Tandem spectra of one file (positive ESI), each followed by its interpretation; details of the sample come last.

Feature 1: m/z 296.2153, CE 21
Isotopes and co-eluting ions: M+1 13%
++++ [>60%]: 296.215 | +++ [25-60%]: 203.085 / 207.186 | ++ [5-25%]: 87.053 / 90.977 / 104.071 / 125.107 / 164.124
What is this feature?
No confident formula. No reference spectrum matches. tR 30.0 min.

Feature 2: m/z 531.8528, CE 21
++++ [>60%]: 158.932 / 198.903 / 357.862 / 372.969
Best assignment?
Reads as inorganic or metal-containing ion. tR 30.0 min.

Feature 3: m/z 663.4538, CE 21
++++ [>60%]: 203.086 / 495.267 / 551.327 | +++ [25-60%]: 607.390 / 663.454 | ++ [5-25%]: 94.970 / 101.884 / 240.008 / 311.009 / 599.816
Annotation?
Neutral losses: C4H8 to 607.390. Fragments: 495.267 C30H40O4P+, 203.086 C16H11+. Composition C42H64O4P+; not identified further. tR 30.0 min.

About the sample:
Organism: Homo sapiens; human cytomegalovirus
Instrument: Thermo Orbitrap Exploris 240
This injection: time: 72 hours post infection; strain: primary human foreskin fibroblasts (HFF); dose: 100 ug/mL; method: positive mode, reversed phase C18; treatment: HCMV infection with phosphonoacetic acid; material: cultured primary fibroblast cells
Study: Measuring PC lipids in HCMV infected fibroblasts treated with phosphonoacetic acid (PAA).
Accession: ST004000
